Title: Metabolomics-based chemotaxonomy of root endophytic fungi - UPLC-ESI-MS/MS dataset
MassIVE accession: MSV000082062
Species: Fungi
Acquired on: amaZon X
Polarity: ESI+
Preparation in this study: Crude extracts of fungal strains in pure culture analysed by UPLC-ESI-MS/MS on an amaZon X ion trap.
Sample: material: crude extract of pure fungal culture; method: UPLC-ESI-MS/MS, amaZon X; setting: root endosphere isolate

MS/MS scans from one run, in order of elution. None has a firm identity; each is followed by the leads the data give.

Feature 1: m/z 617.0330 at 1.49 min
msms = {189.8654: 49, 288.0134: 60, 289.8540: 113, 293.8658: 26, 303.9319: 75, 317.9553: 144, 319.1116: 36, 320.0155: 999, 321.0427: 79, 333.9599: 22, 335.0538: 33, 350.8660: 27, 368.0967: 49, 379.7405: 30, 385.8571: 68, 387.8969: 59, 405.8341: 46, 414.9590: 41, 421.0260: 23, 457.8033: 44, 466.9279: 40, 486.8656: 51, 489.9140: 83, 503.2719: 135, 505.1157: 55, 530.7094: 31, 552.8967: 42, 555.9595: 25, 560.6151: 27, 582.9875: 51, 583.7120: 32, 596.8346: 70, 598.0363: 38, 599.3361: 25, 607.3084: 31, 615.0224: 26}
Likely inorganic or metal-containing ion.

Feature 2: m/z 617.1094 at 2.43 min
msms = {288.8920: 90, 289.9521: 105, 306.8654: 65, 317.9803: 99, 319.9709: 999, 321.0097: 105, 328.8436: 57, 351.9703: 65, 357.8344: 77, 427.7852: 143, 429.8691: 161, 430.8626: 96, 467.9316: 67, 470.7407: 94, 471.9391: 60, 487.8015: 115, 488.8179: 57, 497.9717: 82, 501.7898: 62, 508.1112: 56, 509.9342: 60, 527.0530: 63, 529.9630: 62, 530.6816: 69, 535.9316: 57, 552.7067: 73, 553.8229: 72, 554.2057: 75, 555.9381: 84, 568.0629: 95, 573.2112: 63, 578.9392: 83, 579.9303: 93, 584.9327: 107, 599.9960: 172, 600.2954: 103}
Likely inorganic or metal-containing ion.

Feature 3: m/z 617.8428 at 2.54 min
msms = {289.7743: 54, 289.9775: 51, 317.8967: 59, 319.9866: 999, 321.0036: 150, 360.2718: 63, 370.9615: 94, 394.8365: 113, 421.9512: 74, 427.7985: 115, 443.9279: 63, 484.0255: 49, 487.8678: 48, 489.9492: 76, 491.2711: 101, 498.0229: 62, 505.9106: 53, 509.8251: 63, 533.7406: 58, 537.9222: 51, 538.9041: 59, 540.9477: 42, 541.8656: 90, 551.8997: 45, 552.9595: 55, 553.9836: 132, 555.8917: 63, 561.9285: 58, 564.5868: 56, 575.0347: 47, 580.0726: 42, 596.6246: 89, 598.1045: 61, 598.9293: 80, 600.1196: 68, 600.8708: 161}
Likely inorganic or metal-containing ion.
